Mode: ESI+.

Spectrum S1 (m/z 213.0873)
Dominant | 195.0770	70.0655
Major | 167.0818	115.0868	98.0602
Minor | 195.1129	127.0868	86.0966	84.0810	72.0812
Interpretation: [M+H]+ of C9H12N2O4; a weak lead is 4-oxo-4-[(2-oxopiperidin-3-yl)amino]but-2-enoic acid, O=C(O)C=CC(=O)NC1CCCNC1=O or something close to it. Class: Carboxylic acids and derivatives. Retention 40 s.
Assigned peaks: 70.0655 = C4H8N+ (C5H5NO4 lost) | 72.0812 = C4H10N+ (C5H3NO4 lost) | 84.0810 = C5H10N+ (C4H3NO4 lost) | 98.0602 = C5H8NO+ (C4H5NO3 lost) | 115.0868 = C5H11N2O+ (C4H2O3 lost) | 127.0868 = C6H11N2O+ (C3H2O3 lost) | 167.0818 = C8H11N2O2+ (CH2O2 lost) | 195.0770 = C9H11N2O3+ (H2O lost)
Structure candidates for C9H12N2O4 [M+H]+, most likely first: 4-oxo-4-[(2-oxopiperidin-3-yl)amino]but-2-enoic acid, O=C(O)C=CC(=O)NC1CCCNC1=O (0.20) | other (0.80)

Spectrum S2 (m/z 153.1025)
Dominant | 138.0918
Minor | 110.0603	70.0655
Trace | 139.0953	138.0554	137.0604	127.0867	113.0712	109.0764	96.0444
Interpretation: The ion is C8H13N2O+. Retention 40 s.

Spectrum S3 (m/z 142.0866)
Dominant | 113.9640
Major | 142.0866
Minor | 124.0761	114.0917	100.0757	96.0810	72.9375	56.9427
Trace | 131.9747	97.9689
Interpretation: Ion C7H12NO2+, likely [M+H]+ of C7H11NO2; structure open. Much of the strong signal is not assigned to this ion. Retention 41 s.

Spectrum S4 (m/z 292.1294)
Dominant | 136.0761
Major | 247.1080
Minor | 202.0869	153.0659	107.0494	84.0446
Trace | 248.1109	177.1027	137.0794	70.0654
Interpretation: Tentative composition C14H18N3O4+. Class: Carboxylic acids and derivatives. Retention 39 s.
Assigned peaks: 70.0654 = C4H8N+ | 84.0446 = C4H6NO+ | 107.0494 = C7H7O+ (C7H11N3O3 lost) | 136.0761 = C8H10NO+ (C6H8N2O3 lost) | 153.0659 = C7H9N2O2+ (C7H9NO2 lost) | 177.1027 = C10H13N2O+ (C4H5NO3 lost) | 202.0869 = C12H12NO2+ (C2H6N2O2 lost) | 247.1080 = C13H15N2O3+ (CH3NO lost)

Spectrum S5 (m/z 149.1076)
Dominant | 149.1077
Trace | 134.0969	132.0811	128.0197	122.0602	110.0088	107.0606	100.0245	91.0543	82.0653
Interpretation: The ion is C9H13N2+. Retention 41 s.

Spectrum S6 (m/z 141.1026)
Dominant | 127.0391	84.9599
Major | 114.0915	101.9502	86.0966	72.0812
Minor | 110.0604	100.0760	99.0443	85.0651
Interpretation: Tentative composition C7H13N2O+. Possibly formed in the source. Retention 38 s.
Assigned peaks: 72.0812 = C4H10N+ (C3H3NO lost) | 85.0651 = C5H9O+ (C2H4N2 lost) | 86.0966 = C5H12N+ (C2HNO lost) | 100.0760 = C5H10NO+ (C2H3N lost) | 110.0604 = C6H8NO+ (CH5N lost) | 114.0915 = C6H12NO+ (HCN lost)

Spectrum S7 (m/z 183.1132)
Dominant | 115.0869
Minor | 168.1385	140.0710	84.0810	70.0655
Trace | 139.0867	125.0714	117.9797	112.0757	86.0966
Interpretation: Ion C9H15N2O2+, likely [M+H]+ of C9H14N2O2; structure open. Retention 38 s.
Assigned peaks: 70.0655 = C4H8N+ (C5H7NO2 lost) | 84.0810 = C5H10N+ (C4H5NO2 lost) | 86.0966 = C5H12N+ (C4H3NO2 lost) | 112.0757 = C6H10NO+ (C3H5NO lost) | 115.0869 = C5H11N2O+ (C4H4O lost) | 125.0714 = C6H9N2O+ (C3H6O lost) | 139.0867 = C7H11N2O+ (C2H4O lost) | 140.0710 = C7H10NO2+ (C2H5N lost)

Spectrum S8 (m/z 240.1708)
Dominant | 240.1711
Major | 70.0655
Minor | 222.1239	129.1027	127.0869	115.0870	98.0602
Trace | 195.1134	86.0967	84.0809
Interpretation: Tentative composition C12H22N3O2+. Retention 39 s.
Assigned peaks: 70.0655 = C4H8N+ (C8H14N2O2 lost) | 84.0809 = C5H10N+ (C7H12N2O2 lost) | 86.0967 = C5H12N+ (C7H10N2O2 lost) | 98.0602 = C5H8NO+ (C7H14N2O lost) | 115.0870 = C5H11N2O+ (C7H11NO lost) | 127.0869 = C6H11N2O+ (C6H11NO lost) | 129.1027 = C6H13N2O+ (C6H9NO lost) | 195.1134 = C10H15N2O2+ (C2H7N lost) | 240.1711 = C12H22N3O2+ (precursor)

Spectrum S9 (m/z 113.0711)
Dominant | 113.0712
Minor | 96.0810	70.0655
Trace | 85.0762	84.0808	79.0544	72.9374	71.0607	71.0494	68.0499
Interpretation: Ion C5H9N2O+, likely [M+H]+ of C5H8N2O; structure open. Retention 38 s.
Assigned peaks: 68.0499 = C4H6N+ (CH3NO lost) | 70.0655 = C4H8N+ (HNCO lost) | 71.0494 = C4H7O+ (CH2N2 lost) | 71.0607 = C3H7N2+ (C2H2O lost) | 85.0762 = C4H9N2+ (CO lost) | 113.0712 = C5H9N2O+ (precursor)

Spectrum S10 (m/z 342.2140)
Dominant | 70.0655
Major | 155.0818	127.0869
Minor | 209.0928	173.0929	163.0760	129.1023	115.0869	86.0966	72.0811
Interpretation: Ion C15H28N5O4+, likely [M+H]+ of C15H27N5O4; structure open. Retention 39 s.
Assigned peaks: 70.0655 = C4H8N+ | 72.0811 = C4H10N+ | 86.0966 = C5H12N+ | 115.0869 = C5H11N2O+ | 127.0869 = C6H11N2O+ | 129.1023 = C6H13N2O+ | 155.0818 = C7H11N2O2+ (C8H17N3O2 lost) | 163.0760 = C10H11O2+ (C5H17N5O2 lost) | 173.0929 = C7H13N2O3+ (C8H15N3O lost) | 209.0928 = C10H13N2O3+ (C5H15N3O lost)

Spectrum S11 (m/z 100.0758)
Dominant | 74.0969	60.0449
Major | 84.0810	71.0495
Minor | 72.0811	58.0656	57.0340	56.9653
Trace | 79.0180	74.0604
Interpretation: The ion is C5H10NO+. Retention 36 s.
Assigned peaks: 57.0340 = C3H5O+ (C2H5N lost) | 58.0656 = C3H8N+ (C2H2O lost) | 60.0449 = C2H6NO+ (C3H4 lost) | 71.0495 = C4H7O+ (CH3N lost) | 72.0811 = C4H10N+ (CO lost) | 74.0604 = C3H8NO+ (C2H2 lost)

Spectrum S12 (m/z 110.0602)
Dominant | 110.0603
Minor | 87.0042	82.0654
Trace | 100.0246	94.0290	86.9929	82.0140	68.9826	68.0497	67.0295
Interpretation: Ion C6H8NO+, likely [M+H]+ of C6H7NO; structure open. Retention 35 s.

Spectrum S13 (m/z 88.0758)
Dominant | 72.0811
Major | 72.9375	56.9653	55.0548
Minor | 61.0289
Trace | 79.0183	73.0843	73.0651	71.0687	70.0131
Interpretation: Tentative composition C4H10NO+. Retention 34 s.

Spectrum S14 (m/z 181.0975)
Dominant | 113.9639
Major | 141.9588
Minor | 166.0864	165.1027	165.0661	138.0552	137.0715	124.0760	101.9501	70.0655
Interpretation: The ion is C9H13N2O2+. A better scan would help confirm this. Retention 37 s.

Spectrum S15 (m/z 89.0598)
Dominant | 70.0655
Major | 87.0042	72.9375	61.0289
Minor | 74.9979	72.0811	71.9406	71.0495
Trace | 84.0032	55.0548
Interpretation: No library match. No confident formula. Neutral losses: H2O to 71.0495, C2H4 to 61.0289. Fragments with one fitting formula: 71.0495 C4H7O+, 61.0289 C2H5O2+, 55.0548 C4H7+. Retention 34 s.

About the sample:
Organism: Homo sapiens
Instrument: Q Exactive
This injection: method: C18 LC-MS/MS positive mode DDA, Q Exactive; treatment: peroxymonosulfate bleaching; material: tooth crown (enamel and dentin)
Title: phase 3 300 human teeth samples
Tags: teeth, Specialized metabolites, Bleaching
